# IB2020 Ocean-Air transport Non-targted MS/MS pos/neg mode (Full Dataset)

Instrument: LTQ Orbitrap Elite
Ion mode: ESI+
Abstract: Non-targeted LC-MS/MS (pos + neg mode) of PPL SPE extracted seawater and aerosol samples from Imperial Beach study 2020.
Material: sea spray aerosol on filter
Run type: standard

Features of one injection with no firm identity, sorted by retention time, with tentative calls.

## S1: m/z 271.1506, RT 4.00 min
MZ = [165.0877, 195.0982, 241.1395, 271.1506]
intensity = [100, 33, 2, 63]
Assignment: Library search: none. Formula: undetermined.

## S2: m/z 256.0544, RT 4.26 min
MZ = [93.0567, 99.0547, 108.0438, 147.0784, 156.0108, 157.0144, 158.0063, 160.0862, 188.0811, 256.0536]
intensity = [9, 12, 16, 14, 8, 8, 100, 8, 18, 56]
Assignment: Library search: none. Formula: undetermined. Low-mass fragments fit 99.0547 C4H7N2O+.

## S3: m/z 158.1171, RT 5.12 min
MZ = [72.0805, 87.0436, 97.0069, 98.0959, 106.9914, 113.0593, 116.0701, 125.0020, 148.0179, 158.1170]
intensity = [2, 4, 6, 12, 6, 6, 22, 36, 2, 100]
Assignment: Tentative composition C8H16NO2+.

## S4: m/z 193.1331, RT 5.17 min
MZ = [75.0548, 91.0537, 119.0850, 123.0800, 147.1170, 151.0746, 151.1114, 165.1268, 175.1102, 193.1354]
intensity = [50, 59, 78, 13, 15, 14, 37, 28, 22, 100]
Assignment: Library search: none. Formula candidates: C11H17N2O+ (58% of fragment height). Top candidate: [M+H]+ of C11H16N2O. If C11H17N2O+: fragment formulas: 151.1114 C10H15O+, 123.0800 C8H11O+, 119.0850 C9H11+, 91.0537 C7H7+, 75.0548 C2H7N2O+.

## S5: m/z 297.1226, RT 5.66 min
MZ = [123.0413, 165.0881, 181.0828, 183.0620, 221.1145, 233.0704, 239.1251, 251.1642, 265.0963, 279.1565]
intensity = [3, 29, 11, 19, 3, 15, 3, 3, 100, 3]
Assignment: Tentative composition C17H17N2O3+. (p = 0.61).
Annotated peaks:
  m/z 265.0963 C16H13N2O2+ loss of CH4O
  m/z 233.0704 C15H9N2O+ loss of C2H8O2

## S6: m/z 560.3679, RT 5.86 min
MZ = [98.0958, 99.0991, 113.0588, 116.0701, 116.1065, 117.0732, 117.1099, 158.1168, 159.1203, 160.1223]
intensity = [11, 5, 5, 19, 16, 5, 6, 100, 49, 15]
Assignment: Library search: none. Formula: undetermined. Low-mass fragments fit 158.1168 C8H16NO2+, 116.1065 C6H14NO+, 116.0701 C5H10NO2+, 113.0588 C6H9O2+, 98.0958 C6H12N+.

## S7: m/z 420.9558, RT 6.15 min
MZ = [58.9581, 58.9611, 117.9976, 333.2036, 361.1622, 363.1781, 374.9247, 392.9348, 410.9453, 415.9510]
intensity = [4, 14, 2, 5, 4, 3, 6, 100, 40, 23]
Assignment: Reads as inorganic or metal-containing ion. (p = 0.80)

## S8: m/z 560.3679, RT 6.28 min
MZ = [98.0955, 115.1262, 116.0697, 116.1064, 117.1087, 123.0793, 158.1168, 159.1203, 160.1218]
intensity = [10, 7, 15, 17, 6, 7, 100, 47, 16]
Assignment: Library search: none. Formula: undetermined. Low-mass fragments fit 158.1168 C8H16NO2+, 116.1064 C6H14NO+.
